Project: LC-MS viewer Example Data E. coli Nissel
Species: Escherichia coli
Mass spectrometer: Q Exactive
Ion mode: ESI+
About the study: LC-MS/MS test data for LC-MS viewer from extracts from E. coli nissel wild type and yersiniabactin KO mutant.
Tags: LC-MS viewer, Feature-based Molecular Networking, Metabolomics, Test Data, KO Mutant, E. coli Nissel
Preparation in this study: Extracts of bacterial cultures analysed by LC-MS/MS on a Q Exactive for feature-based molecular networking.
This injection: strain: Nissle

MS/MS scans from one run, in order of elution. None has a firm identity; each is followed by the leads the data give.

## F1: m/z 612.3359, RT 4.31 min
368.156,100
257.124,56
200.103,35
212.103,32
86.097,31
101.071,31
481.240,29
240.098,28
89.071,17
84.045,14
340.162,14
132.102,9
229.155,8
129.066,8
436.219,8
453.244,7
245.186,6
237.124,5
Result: Fragments with one fitting formula: 132.102 C6H14NO2+, 129.066 C5H9N2O2+, 101.071 C4H9N2O+, 89.071 C3H9N2O+, 86.097 C5H12N+, 84.045 C4H6NO+. Possible markers: 86.097 (leucine or isoleucine immonium).

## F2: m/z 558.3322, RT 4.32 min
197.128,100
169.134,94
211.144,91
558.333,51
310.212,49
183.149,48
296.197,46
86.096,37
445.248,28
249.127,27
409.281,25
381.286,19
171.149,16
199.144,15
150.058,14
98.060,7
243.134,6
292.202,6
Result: Ion C26H48N5O6S+, likely [M+H]+ of C26H47N5O6S; structure open. Confidence 0.81.
Fragment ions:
86.096 = C5H12N+
98.060 = C5H8NO+
150.058 = C5H12NO2S+
169.134 = C9H17N2O+
171.149 = C9H19N2O+
183.149 = C10H19N2O+
197.128 = C10H17N2O2+
199.144 = C10H19N2O2+
211.144 = C11H19N2O2+
243.134 = C11H19N2O4+
292.202 = C16H26N3O2+
296.197 = C15H26N3O3+
310.212 = C16H28N3O3+
381.286 = C20H37N4O3+
409.281 = C21H37N4O4+
445.248 = C20H37N4O5S+
558.333 = C26H48N5O6S+ precursor

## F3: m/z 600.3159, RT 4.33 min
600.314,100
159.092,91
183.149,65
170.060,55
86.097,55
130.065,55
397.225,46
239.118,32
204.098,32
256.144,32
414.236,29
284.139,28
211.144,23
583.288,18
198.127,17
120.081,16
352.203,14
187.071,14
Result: Neutral losses: NH3 to 583.288. Fragments with one fitting formula: 159.092 C10H11N2+, 130.065 C9H8N+, 120.081 C8H10N+, 86.097 C5H12N+. Possible markers: 159.092 (tryptophan immonium), 130.065 (indole methylene), 120.081 (phenylalanine immonium).

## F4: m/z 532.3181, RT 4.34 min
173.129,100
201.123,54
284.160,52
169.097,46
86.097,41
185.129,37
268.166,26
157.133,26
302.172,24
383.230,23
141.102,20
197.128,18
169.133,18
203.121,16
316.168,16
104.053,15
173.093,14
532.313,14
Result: Fragments with one fitting formula: 173.129 C8H17N2O2+, 169.097 C8H13N2O2+, 157.133 C8H17N2O+, 141.102 C7H13N2O+, 86.097 C5H12N+. Possible markers: 86.097 (leucine or isoleucine immonium).

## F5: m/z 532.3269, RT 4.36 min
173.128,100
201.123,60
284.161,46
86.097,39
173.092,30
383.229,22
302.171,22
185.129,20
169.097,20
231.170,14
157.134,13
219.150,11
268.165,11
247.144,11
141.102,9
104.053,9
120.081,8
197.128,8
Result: Fragments with one fitting formula: 173.128 C8H17N2O2+, 173.092 C7H13N2O3+, 169.097 C8H13N2O2+, 157.134 C8H17N2O+, 141.102 C7H13N2O+, 120.081 C8H10N+, 86.097 C5H12N+. Possible markers: 86.097 (leucine or isoleucine immonium).

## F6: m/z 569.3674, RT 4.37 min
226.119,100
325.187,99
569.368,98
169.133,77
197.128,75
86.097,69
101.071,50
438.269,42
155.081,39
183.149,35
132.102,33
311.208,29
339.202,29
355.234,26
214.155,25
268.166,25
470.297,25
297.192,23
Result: Fragments with one fitting formula: 155.081 C7H11N2O2+, 101.071 C4H9N2O+, 86.097 C5H12N+. Possible markers: 86.097 (leucine or isoleucine immonium). Ranked ion formulas (unconfirmed): C27H49N6O7+ (95% of fragment height).

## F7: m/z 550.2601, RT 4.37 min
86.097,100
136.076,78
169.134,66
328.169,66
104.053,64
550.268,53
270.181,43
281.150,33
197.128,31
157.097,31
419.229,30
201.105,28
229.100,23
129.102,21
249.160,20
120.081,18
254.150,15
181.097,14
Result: Fragments with one fitting formula: 169.134 C9H17N2O+, 157.097 C7H13N2O2+, 136.076 C8H10NO+, 129.102 C6H13N2O+, 120.081 C8H10N+, 86.097 C5H12N+. Possible markers: 136.076 (tyrosine immonium), 120.081 (phenylalanine immonium), 86.097 (leucine or isoleucine immonium).

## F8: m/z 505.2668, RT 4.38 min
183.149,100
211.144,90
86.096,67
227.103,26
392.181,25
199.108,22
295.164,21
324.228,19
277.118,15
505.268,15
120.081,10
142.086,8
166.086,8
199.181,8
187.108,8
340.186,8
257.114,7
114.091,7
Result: Tentative composition C25H37N4O7+. This ion alone may not settle the call. Confidence 0.56.
Fragment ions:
86.096 = C5H12N+
114.091 = C6H12NO+
120.081 = C8H10N+
142.086 = C7H12NO2+
166.086 = C9H12NO2+
183.149 = C10H19N2O+
187.108 = C8H15N2O3+
199.108 = C9H15N2O3+
199.181 = C11H23N2O+
211.144 = C11H19N2O2+
227.103 = C10H15N2O4+
257.114 = C11H17N2O5+
277.118 = C14H17N2O4+
295.164 = C15H23N2O4+
324.228 = C17H30N3O3+
340.186 = C16H26N3O5+
392.181 = C19H26N3O6+
505.268 = C25H37N4O7+ precursor

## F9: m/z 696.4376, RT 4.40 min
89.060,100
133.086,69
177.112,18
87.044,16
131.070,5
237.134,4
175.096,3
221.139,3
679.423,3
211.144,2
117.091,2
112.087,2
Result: [M+NH4]+ of C30H62O16, probably HO-PEG15-OH, OCCOCCOCCOCCOCCOCCOCCOCCOCCOCCOCCOCCOCCOCCOCCO. Class: Organooxygen compounds. Confidence 0.89.
Ranked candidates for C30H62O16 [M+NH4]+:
89% HO-PEG15-OH, OCCOCCOCCOCCOCCOCCOCCOCCOCCOCCOCCOCCOCCOCCOCCO
11% not listed
Fragment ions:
87.044 = C4H7O2+
89.060 = C4H9O2+ from *CCOCCO
131.070 = C6H11O3+
133.086 = C6H13O3+ from *CCOCCOCCO
177.112 = C8H17O4+ from *CCOCCOCCOCCO

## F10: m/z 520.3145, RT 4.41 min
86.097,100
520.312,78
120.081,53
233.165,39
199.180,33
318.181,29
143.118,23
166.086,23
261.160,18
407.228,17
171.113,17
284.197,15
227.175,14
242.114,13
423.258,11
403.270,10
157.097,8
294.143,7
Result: Tentative composition C26H42N5O6+. This ion alone may not settle the call. Confidence 0.69.
Fragment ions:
86.097 = C5H12N+
120.081 = C8H10N+
143.118 = C7H15N2O+
157.097 = C7H13N2O2+
166.086 = C9H12NO2+
171.113 = C8H15N2O2+
199.180 = C11H23N2O+
227.175 = C12H23N2O2+
233.165 = C14H21N2O+
242.114 = C10H16N3O4+
261.160 = C15H21N2O2+
284.197 = C14H26N3O3+
318.181 = C17H24N3O3+
403.270 = C22H35N4O3+
407.228 = C20H31N4O5+
520.312 = C26H42N5O6+ precursor

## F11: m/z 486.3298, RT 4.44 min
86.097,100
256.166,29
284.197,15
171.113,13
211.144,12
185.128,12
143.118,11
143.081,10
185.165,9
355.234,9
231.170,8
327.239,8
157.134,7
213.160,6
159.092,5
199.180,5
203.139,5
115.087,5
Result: Ion C23H44N5O6+, likely [M+H]+ of C23H43N5O6; structure open. A better scan would help confirm this. Confidence 0.88.
Fragment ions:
86.097 = C5H12N+
115.087 = C5H11N2O+
143.081 = C6H11N2O2+
143.118 = C7H15N2O+
157.134 = C8H17N2O+
159.092 = C10H11N2+
171.113 = C8H15N2O2+
185.128 = C9H17N2O2+
185.165 = C10H21N2O+
199.180 = C11H23N2O+
203.139 = C9H19N2O3+
211.144 = C11H19N2O2+
213.160 = C11H21N2O2+
231.170 = C11H23N2O3+
256.166 = C12H22N3O3+
284.197 = C14H26N3O3+
327.239 = C16H31N4O3+
355.234 = C17H31N4O4+

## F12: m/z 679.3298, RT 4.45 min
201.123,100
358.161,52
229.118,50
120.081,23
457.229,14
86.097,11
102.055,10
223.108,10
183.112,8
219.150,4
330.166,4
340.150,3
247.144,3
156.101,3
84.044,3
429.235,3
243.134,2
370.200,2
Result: Ion C31H47N6O11+, likely [M+H]+ of C31H46N6O11; structure open. A better scan would help confirm this. Confidence 0.71.
Fragment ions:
86.097 = C5H12N+
102.055 = C4H8NO2+
120.081 = C8H10N+
183.112 = C9H15N2O2+
201.123 = C9H17N2O3+
223.108 = C11H15N2O3+
229.118 = C10H17N2O4+
457.229 = C20H33N4O8+

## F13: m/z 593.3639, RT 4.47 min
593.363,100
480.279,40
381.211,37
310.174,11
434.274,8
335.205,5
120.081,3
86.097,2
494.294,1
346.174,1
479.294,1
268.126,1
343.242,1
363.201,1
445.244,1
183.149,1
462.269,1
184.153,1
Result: Tentative composition C27H50N6NaO7+. Confidence 0.51.
Fragment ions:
120.081 = C8H10N+
310.174 = C13H25N3NaO4+
434.274 = C20H37N5NaO4+
480.279 = C21H39N5NaO6+
593.363 = C27H50N6NaO7+ precursor

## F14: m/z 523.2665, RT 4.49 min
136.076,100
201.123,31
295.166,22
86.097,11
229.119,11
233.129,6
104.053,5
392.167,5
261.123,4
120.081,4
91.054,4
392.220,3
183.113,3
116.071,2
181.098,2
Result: Fragments with one fitting formula: 136.076 C8H10NO+, 86.097 C5H12N+. Possible markers: 136.076 (tyrosine immonium). Ranked ion formulas (unconfirmed): C26H39N2O9+ (91% of fragment height).

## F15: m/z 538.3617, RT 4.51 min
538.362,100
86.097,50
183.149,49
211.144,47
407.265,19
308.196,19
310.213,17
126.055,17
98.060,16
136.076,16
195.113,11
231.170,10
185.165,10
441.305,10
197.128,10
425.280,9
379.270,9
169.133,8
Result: Fragments with one fitting formula: 136.076 C8H10NO+, 126.055 C6H8NO2+, 98.060 C5H8NO+, 86.097 C5H12N+. Possible markers: 136.076 (tyrosine immonium), 86.097 (leucine or isoleucine immonium).

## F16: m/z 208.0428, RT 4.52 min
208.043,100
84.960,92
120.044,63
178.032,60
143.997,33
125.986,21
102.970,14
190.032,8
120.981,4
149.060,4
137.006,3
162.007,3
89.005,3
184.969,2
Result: Ion C10H10NO2S+, likely [M+H]+ of C10H9NO2S; structure open.

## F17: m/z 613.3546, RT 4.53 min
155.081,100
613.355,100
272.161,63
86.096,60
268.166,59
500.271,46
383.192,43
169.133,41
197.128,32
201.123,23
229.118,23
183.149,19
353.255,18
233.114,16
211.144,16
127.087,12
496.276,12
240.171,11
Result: Ion C28H49N6O9+, likely [M+H]+ of C28H48N6O9; structure open. Confidence 0.82.
Fragment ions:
86.096 = C5H12N+
127.087 = C6H11N2O+
155.081 = C7H11N2O2+
169.133 = C9H17N2O+
183.149 = C10H19N2O+
197.128 = C10H17N2O2+
201.123 = C9H17N2O3+
211.144 = C11H19N2O2+
229.118 = C10H17N2O4+
240.171 = C12H22N3O2+
268.166 = C13H22N3O3+
272.161 = C12H22N3O4+
383.192 = C17H27N4O6+
496.276 = C23H38N5O7+
500.271 = C22H38N5O8+
613.355 = C28H49N6O9+ precursor

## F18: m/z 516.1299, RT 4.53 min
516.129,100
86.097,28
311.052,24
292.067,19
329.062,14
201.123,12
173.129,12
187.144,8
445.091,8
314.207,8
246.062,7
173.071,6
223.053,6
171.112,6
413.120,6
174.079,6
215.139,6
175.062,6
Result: Fragments with one fitting formula: 173.129 C8H17N2O2+, 86.097 C5H12N+. Possible markers: 86.097 (leucine or isoleucine immonium). Ranked ion formulas (unconfirmed): C20H26N3O11S+ (95% of fragment height).

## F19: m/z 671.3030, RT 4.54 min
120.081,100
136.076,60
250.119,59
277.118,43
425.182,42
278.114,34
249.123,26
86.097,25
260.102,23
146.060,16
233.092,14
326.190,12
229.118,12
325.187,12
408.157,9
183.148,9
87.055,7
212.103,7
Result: Ion C32H43N6O10+, likely [M+H]+ of C32H42N6O10; structure open. Confidence 0.84.
Ranked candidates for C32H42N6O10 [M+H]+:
17% CC(C)C(NC(=O)C(CCC(=O)O)NC(=O)C(Cc1ccccc1)NC(=O)C(Cc1ccc(O)cc1)NC(=O)C(N)CC(N)=O)C(=O)O (in silico)
83% not listed
Fragment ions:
86.097 = C5H12N+
87.055 = C3H7N2O+
120.081 = C8H10N+
136.076 = C8H10NO+
146.060 = C9H8NO+
212.103 = C9H14N3O3+
229.118 = C10H17N2O4+
233.092 = C12H13N2O3+
249.123 = C13H17N2O3+
250.119 = C12H16N3O3+
277.118 = C14H17N2O4+
278.114 = C13H16N3O4+
326.190 = C24H24N+
408.157 = C22H22N3O5+

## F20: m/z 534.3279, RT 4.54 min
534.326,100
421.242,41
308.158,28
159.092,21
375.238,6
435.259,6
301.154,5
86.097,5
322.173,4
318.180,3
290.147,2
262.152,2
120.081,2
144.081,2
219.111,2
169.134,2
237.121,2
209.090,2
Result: Fragments with one fitting formula: 159.092 C10H11N2+, 86.097 C5H12N+. Possible markers: 159.092 (tryptophan immonium).

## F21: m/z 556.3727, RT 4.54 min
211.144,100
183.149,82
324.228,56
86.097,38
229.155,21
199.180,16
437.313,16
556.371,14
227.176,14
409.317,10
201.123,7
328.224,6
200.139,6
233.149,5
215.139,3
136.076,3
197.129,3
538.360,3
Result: Fragments with one fitting formula: 86.097 C5H12N+. Possible markers: 86.097 (leucine or isoleucine immonium).

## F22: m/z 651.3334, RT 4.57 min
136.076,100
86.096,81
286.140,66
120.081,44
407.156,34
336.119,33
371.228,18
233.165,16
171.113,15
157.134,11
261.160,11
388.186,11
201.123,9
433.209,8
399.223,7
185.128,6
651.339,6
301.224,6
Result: Tentative composition C30H47N6O10+. Confidence 0.51.
Fragment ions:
86.096 = C5H12N+
120.081 = C8H10N+
136.076 = C8H10NO+
157.134 = C8H17N2O+
171.113 = C8H15N2O2+
185.128 = C9H17N2O2+
201.123 = C9H17N2O3+
233.165 = C14H21N2O+
261.160 = C15H21N2O2+
286.140 = C12H20N3O5+
301.224 = C14H29N4O3+
336.119 = C15H18N3O6+
407.156 = C18H23N4O7+
651.339 = C30H47N6O10+ precursor

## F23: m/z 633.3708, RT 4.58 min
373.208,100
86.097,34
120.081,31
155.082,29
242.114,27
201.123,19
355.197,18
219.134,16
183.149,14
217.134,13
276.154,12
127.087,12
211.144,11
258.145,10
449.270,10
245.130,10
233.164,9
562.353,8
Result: Fragments with one fitting formula: 155.082 C7H11N2O2+, 127.087 C6H11N2O+, 120.081 C8H10N+, 86.097 C5H12N+. Possible markers: 120.081 (phenylalanine immonium), 86.097 (leucine or isoleucine immonium).

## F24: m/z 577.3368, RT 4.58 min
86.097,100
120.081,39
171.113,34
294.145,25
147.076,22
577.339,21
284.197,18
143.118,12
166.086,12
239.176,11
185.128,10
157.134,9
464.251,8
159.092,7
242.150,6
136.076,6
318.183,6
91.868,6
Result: Fragments with one fitting formula: 159.092 C10H11N2+, 157.134 C8H17N2O+, 147.076 C5H11N2O3+, 136.076 C8H10NO+, 120.081 C8H10N+, 86.097 C5H12N+. Possible markers: 120.081 (phenylalanine immonium), 86.097 (leucine or isoleucine immonium).

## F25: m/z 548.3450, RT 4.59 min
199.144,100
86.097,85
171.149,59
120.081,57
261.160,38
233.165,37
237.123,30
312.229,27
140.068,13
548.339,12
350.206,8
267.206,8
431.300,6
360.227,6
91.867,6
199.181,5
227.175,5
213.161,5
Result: Ion C26H47N5NaO6+, likely [M+Na]+ of C26H47N5O6; structure open. This ion alone may not settle the call. Confidence 0.75.
Fragment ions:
86.097 = C5H12N+
120.081 = C8H10N+
140.068 = C5H11NNaO2+
171.149 = C9H19N2O+
199.144 = C10H19N2O2+
199.181 = C11H23N2O+
227.175 = C12H23N2O2+
233.165 = C14H21N2O+
237.123 = C12H17N2O3+
261.160 = C15H21N2O2+
267.206 = C15H27N2O2+
548.339 = C26H47N5NaO6+ precursor
